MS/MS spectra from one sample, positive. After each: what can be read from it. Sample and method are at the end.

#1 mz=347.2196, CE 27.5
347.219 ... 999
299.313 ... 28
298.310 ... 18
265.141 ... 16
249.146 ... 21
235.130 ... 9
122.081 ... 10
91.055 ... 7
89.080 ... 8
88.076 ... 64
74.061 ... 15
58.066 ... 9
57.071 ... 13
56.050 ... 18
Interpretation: By mass alone: 122.081 C4H12NO3+, 91.055 C7H7+.

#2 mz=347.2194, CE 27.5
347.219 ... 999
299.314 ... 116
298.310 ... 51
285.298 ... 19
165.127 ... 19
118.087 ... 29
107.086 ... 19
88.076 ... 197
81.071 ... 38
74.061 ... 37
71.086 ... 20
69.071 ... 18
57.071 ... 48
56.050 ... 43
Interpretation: By mass alone: 165.127 C11H17O+, 118.087 C5H12NO2+, 107.086 C8H11+, 81.071 C6H9+.

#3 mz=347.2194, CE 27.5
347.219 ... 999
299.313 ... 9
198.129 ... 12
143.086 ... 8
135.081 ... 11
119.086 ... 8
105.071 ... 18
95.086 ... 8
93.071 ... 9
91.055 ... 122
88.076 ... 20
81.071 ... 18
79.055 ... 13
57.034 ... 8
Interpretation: By mass alone: 135.081 C9H11O+, 119.086 C9H11+, 105.071 C8H9+, 95.086 C7H11+, 88.076 C4H10NO+.

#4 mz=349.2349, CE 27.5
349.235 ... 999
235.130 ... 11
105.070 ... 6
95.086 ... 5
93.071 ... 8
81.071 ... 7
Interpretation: Best ion formula, uncertain: C19H34NaO4+.
Fragment ions: 81.071: C6H9+ | 93.071: C7H9+ | 95.086: C7H11+ | 105.070: C8H9+ | 235.130: C12H20NaO3+ | 349.235: C19H34NaO4+ precursor
Structure candidates for C19H34O4 [M+Na]+, most likely first: Avocadyne Acetate, C#CCCCCCCCCCCCC(O)CC(O)COC(C)=O 0.40 | not listed 0.60

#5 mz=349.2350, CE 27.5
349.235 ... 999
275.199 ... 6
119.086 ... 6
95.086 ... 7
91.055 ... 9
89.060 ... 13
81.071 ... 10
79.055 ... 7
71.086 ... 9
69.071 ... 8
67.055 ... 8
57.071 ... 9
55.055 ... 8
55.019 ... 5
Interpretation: Best ion formula, uncertain: C19H34NaO4+.
Fragment ions: 55.019: C3H3O+ | 55.055: C4H7+ | 57.071: C4H9+ | 67.055: C5H7+ | 69.071: C5H9+ | 71.086: C5H11+ | 79.055: C6H7+ | 81.071: C6H9+ | 91.055: C7H7+ | 95.086: C7H11+ | 119.086: C9H11+ | 275.199: C16H28NaO2+ | 349.235: C19H34NaO4+ precursor

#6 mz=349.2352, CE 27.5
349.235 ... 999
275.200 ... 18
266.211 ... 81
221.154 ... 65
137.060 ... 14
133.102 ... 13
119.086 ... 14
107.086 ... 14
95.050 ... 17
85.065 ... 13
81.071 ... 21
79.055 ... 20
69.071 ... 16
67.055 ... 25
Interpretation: By mass alone: 137.060 C8H9O2+, 133.102 C10H13+, 119.086 C9H11+, 107.086 C8H11+, 95.050 C6H7O+, 85.065 C5H9O+.

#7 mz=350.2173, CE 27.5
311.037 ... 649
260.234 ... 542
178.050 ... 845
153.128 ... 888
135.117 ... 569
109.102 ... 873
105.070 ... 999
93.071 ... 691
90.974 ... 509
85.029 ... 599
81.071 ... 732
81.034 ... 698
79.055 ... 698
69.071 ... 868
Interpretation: Best ion formula, uncertain: C16H32NO7+.
Fragment ions: 69.071: C5H9+ | 79.055: C6H7+ | 81.034: C5H5O+ | 81.071: C6H9+ | 85.029: C4H5O2+ | 93.071: C7H9+ | 105.070: C8H9+ | 109.102: C8H13+ | 135.117: C10H15+ | 153.128: C10H17O+ | 178.050: C9H8NO3+

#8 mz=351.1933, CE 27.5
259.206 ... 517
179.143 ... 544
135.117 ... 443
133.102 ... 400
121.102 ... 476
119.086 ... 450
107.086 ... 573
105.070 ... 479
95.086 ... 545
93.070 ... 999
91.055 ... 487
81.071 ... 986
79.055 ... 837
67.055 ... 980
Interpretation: By mass alone: 135.117 C10H15+, 133.102 C10H13+, 121.102 C9H13+, 119.086 C9H11+, 107.086 C8H11+, 105.070 C8H9+, 95.086 C7H11+, 93.070 C7H9+, 91.055 C7H7+.

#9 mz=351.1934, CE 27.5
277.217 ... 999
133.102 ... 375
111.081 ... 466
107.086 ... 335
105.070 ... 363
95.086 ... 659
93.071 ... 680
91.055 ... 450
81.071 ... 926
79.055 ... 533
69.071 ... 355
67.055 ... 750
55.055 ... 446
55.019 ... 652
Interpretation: By mass alone: 133.102 C10H13+, 111.081 C7H11O+, 107.086 C8H11+, 105.070 C8H9+, 95.086 C7H11+, 93.071 C7H9+, 91.055 C7H7+.

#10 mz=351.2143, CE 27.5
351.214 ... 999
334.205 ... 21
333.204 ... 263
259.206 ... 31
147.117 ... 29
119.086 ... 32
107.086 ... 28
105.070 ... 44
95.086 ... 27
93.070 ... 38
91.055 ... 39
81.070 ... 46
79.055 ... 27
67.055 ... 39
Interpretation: Best ion formula, uncertain: C18H32NaO5+.
Fragment ions: 67.055: C5H7+ | 79.055: C6H7+ | 81.070: C6H9+ | 91.055: C7H7+ | 93.070: C7H9+ | 95.086: C7H11+ | 105.070: C8H9+ | 107.086: C8H11+ | 119.086: C9H11+ | 147.117: C11H15+ | 259.206: C18H27O+ | 333.204: C18H30NaO4+ | 351.214: C18H32NaO5+ precursor

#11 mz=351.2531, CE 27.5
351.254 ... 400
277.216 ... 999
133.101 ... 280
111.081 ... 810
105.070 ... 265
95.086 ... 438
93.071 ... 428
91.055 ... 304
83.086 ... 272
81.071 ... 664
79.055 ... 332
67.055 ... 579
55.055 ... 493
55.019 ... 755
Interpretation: By mass alone: 133.101 C10H13+, 111.081 C7H11O+, 105.070 C8H9+, 95.086 C7H11+.

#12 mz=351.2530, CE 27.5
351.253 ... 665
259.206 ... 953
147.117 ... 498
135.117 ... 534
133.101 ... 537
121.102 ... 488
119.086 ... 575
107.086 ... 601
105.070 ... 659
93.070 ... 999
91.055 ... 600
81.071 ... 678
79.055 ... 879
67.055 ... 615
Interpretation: Likely formula C21H34O4 ([M+H]+, ion C21H35O4+).
Fragment ions: 67.055: C5H7+ | 79.055: C6H7+ | 81.071: C6H9+ | 91.055: C7H7+ | 93.070: C7H9+ | 105.070: C8H9+ | 107.086: C8H11+ | 119.086: C9H11+ | 121.102: C9H13+ | 133.101: C10H13+ | 135.117: C10H15+ | 147.117: C11H15+ | 259.206: C18H27O+ | 351.253: C21H35O4+ precursor

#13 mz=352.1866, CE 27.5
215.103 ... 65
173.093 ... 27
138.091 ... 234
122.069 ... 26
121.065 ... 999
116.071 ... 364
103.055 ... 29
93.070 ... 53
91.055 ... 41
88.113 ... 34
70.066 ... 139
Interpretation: Ranked ion formulas (unconfirmed): C17H26N3O5+ (69% of fragment height). If right, neutral C17H25N3O5, [M+H]+. Assuming C17H26N3O5+: assigned ions: 215.103 C9H15N2O4+, 138.091 C8H12NO+, 121.065 C8H9O+, 116.071 C5H10NO2+, 93.070 C7H9+, 91.055 C7H7+, 70.066 C4H8N+.

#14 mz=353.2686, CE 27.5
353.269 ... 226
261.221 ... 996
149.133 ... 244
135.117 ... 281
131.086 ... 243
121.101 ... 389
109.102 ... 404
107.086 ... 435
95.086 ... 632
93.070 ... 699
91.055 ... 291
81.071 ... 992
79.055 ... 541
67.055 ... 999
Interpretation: Tentatively the lipid MG 18:3 (C21H36O4, [M+H]+).
Fragment ions: 67.055: C5H7+ | 79.055: C6H7+ | 81.071: C6H9+ | 91.055: C7H7+ | 93.070: C7H9+ | 95.086: C7H11+ | 107.086: C8H11+ | 109.102: C8H13+ | 121.101: C9H13+ | 131.086: C10H11+ | 135.117: C10H15+ | 149.133: C11H17+ | 261.221: C18H29O+ | 353.269: C21H37O4+ precursor

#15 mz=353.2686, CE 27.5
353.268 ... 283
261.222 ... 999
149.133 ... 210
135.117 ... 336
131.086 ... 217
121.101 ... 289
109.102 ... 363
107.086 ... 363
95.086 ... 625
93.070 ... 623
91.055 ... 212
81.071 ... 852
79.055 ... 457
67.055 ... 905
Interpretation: Tentatively the lipid MG 18:3 (C21H36O4, [M+H]+).
Fragment ions: 67.055: C5H7+ | 79.055: C6H7+ | 81.071: C6H9+ | 91.055: C7H7+ | 93.070: C7H9+ | 95.086: C7H11+ | 107.086: C8H11+ | 109.102: C8H13+ | 121.101: C9H13+ | 131.086: C10H11+ | 135.117: C10H15+ | 149.133: C11H17+ | 261.222: C18H29O+ | 353.268: C21H37O4+ precursor

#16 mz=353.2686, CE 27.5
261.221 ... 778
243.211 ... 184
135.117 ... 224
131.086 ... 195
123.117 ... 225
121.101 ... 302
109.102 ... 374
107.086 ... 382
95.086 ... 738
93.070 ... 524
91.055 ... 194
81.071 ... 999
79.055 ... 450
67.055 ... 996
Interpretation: Tentatively the lipid MG 18:3 (C21H36O4, [M+H]+).
Fragment ions: 67.055: C5H7+ | 79.055: C6H7+ | 81.071: C6H9+ | 91.055: C7H7+ | 93.070: C7H9+ | 95.086: C7H11+ | 107.086: C8H11+ | 109.102: C8H13+ | 121.101: C9H13+ | 123.117: C9H15+ | 131.086: C10H11+ | 135.117: C10H15+ | 243.211: C18H27+ | 261.221: C18H29O+

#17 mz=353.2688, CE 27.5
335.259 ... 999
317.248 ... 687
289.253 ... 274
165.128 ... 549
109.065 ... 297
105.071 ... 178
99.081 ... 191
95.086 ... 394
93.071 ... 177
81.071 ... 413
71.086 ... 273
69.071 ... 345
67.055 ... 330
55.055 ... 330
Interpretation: Likely formula C21H36O4 ([M+H]+, ion C21H37O4+).
Fragment ions: 55.055: C4H7+ | 67.055: C5H7+ | 69.071: C5H9+ | 71.086: C5H11+ | 81.071: C6H9+ | 93.071: C7H9+ | 95.086: C7H11+ | 99.081: C6H11O+ | 105.071: C8H9+ | 109.065: C7H9O+ | 165.128: C11H17O+ | 289.253: C20H33O+ | 317.248: C21H33O2+ | 335.259: C21H35O3+

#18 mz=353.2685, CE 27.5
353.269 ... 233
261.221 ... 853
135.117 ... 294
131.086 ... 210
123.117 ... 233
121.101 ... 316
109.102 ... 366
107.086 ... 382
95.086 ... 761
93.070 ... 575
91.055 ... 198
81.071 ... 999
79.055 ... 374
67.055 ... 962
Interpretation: Tentatively the lipid MG 18:3 (C21H36O4, [M+H]+).
Fragment ions: 67.055: C5H7+ | 79.055: C6H7+ | 81.071: C6H9+ | 91.055: C7H7+ | 93.070: C7H9+ | 95.086: C7H11+ | 107.086: C8H11+ | 109.102: C8H13+ | 121.101: C9H13+ | 123.117: C9H15+ | 131.086: C10H11+ | 135.117: C10H15+ | 261.221: C18H29O+ | 353.269: C21H37O4+ precursor

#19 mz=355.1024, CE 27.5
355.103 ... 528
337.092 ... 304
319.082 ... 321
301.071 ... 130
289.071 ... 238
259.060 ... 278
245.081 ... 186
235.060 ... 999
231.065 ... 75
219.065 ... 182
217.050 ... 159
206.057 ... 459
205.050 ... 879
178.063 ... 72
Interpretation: [M+H]+ of C16H18O9; a weak lead is Biflorin, Cc1cc(=O)c2c(O)c(C3OC(CO)C(O)C(O)C3O)c(O)cc2o1 or something close to it.
Fragment ions: 205.050: C11H9O4+ | 206.057: C11H10O4+• | 217.050: C12H9O4+ | 219.065: C12H11O4+ | 231.065: C13H11O4+ | 235.060: C12H11O5+ | 245.081: C14H13O4+ | 259.060: C14H11O5+ | 289.071: C15H13O6+ | 301.071: C16H13O6+ | 319.082: C16H15O7+ | 337.092: C16H17O8+ | 355.103: C16H19O9+ precursor
Structure candidates for C16H18O9 [M+H]+, most likely first: Biflorin, Cc1cc(=O)c2c(O)c(C3OC(CO)C(O)C(O)C3O)c(O)cc2o1 0.37 | Isobiflorin, Cc1cc(=O)c2c(O)cc(O)c(C3OC(CO)C(O)C(O)C3O)c2o1 0.21 | not listed 0.42

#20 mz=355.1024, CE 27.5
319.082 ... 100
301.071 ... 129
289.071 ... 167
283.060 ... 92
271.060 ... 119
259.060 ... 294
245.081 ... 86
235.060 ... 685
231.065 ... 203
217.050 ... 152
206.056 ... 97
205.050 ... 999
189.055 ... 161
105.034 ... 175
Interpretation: Tentatively Biflorin, Cc1cc(=O)c2c(O)c(C3OC(CO)C(O)C(O)C3O)c(O)cc2o1 (C16H18O9, [M+H]+).
Fragment ions: 105.034: C7H5O+ | 189.055: C11H9O3+ | 205.050: C11H9O4+ | 217.050: C12H9O4+ | 231.065: C13H11O4+ | 235.060: C12H11O5+ | 245.081: C14H13O4+ | 259.060: C14H11O5+ | 271.060: C15H11O5+ | 283.060: C16H11O5+ | 289.071: C15H13O6+ | 301.071: C16H13O6+ | 319.082: C16H15O7+
Structure candidates for C16H18O9 [M+H]+, most likely first: Biflorin, Cc1cc(=O)c2c(O)c(C3OC(CO)C(O)C(O)C3O)c(O)cc2o1 0.58 | Isobiflorin, Cc1cc(=O)c2c(O)cc(O)c(C3OC(CO)C(O)C(O)C3O)c2o1 0.05 | not listed 0.37

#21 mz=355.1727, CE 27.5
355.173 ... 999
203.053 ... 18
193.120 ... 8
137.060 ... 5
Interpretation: Likely formula C16H28O7 ([M+Na]+, ion C16H28NaO7+).
Fragment ions: 137.060: C8H9O2+ | 193.120: C10H18NaO2+ | 203.053: C6H12NaO6+ | 355.173: C16H28NaO7+ precursor
Structure candidates for C16H28O7 [M+Na]+, most likely first: CC(C)C1(OC2OC(CO)C(O)C(O)C2O)CC=C(CO)CC1 0.18 | 6Z-8-Hydroxygeraniol 8-O-glucoside, CC(=CCCC(C)=CCOC1OC(CO)C(O)C(O)C1O)CO 0.09 | not listed 0.73

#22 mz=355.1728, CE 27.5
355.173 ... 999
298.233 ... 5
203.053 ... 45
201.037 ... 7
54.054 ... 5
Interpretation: Likely formula C16H28O7 ([M+Na]+, ion C16H28NaO7+).
Fragment ions: 201.037: C6H10NaO6+ | 203.053: C6H12NaO6+ | 355.173: C16H28NaO7+ precursor
Structure candidates for C16H28O7 [M+Na]+, most likely first: CC(C)C1(OC2OC(CO)C(O)C(O)C2O)CC=C(CO)CC1 0.30 | 6Z-8-Hydroxygeraniol 8-O-glucoside, CC(=CCCC(C)=CCOC1OC(CO)C(O)C(O)C1O)CO 0.09 | p-Menth-1-ene-4,6-diol 4-glucoside, CC1=CCC(OC2OC(CO)C(O)C(O)C2O)(C(C)C)CC1O 0.06 | C=CC(C)(CCC=C(C)CO)OC1OC(CO)C(O)C(O)C1O 0.06 | not listed 0.49

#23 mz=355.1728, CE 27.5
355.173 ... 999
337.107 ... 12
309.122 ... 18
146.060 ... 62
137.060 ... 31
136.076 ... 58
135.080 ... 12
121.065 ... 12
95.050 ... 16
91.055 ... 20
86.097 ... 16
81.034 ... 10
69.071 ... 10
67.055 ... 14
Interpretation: By mass alone: 146.060 C9H8NO+, 136.076 C8H10NO+, 135.080 C9H11O+, 121.065 C8H9O+, 95.050 C6H7O+, 91.055 C7H7+.

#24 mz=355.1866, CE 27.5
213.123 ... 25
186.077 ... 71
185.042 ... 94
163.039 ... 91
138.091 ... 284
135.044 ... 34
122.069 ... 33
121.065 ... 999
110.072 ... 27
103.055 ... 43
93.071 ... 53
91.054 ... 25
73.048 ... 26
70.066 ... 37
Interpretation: By mass alone: 138.091 C8H12NO+, 121.065 C8H9O+. Ranked ion formulas (unconfirmed): C17H27N2O6+ (67% of fragment height).

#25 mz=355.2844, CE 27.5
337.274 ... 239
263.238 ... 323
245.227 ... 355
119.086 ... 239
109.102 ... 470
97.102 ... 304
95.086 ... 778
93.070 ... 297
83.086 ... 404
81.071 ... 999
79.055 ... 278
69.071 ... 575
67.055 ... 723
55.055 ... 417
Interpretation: Neutral losses: H2O to 337.274. By mass alone: 119.086 C9H11+, 109.102 C8H13+, 97.102 C7H13+, 95.086 C7H11+, 93.070 C7H9+.

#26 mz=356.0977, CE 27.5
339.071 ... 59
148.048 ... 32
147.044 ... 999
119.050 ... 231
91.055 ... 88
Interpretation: Likely formula C15H14O9 ([M+NH4]+, ion C15H18NO9+).
Fragment ions: 91.055: C7H7+ | 119.050: C8H7O+ | 147.044: C9H7O2+ | 339.071: C15H15O9+
Structure candidates for C15H14O9 [M+NH4]+, most likely first: 2-O-acetyl-trans-coutaric acid, CC(=O)OC(C(=O)O)C(OC(=O)C=Cc1ccc(O)cc1)C(=O)O 0.10 | O=C(O)CC(C(=O)O)C(OC(=O)C=Cc1ccc(O)cc1)C(=O)O 0.09 | O=C(O)CC(CC(=O)O)(OC(=O)C=Cc1ccc(O)cc1)C(=O)O (in silico) 0.05 | not listed 0.76

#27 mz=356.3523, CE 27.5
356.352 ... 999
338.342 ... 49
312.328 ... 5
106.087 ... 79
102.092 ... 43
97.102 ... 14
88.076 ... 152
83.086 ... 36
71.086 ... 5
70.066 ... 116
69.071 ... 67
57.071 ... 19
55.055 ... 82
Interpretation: Likely n-oleyldiethanolamine, CCCCCCCCC=CCCCCCCCCN(CCO)CCO or a close isomer (C22H45NO2, [M+H]+).
Fragment ions: 55.055: C4H7+ | 57.071: C4H9+ | 69.071: C5H9+ | 70.066: C4H8N+ | 83.086: C6H11+ | 88.076: C4H10NO+ | 97.102: C7H13+ | 102.092: C5H12NO+ | 106.087: C4H12NO2+ | 338.342: C22H44NO+ | 356.352: C22H46NO2+ precursor
Structure candidates for C22H45NO2 [M+H]+, most likely first: n-oleyldiethanolamine, CCCCCCCCC=CCCCCCCCCN(CCO)CCO 0.72 | not listed 0.28

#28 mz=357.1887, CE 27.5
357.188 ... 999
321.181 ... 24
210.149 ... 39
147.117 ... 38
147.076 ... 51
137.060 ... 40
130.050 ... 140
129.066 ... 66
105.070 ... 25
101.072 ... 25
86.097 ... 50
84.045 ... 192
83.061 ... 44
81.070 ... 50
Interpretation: By mass alone: 147.076 C5H11N2O3+, 137.060 C8H9O2+, 130.050 C5H8NO3+, 129.066 C5H9N2O2+, 105.070 C8H9+, 101.072 C4H9N2O+, 81.070 C6H9+.

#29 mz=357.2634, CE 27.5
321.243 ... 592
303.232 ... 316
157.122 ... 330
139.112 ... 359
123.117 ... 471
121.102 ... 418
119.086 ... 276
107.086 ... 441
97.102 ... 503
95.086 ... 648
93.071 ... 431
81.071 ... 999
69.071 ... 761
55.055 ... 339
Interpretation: Neutral losses: 2 H2O to 321.243, 3 H2O to 303.232. By mass alone: 157.122 C9H17O2+, 139.112 C9H15O+, 123.117 C9H15+, 119.086 C9H11+, 107.086 C8H11+, 97.102 C7H13+, 95.086 C7H11+.

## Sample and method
Study organism: Persicaria chinensis
Instrument: Q Exactive
Dataset: Reference metabolome of Persicaria chinensis, several tissues, redundant spectra removed
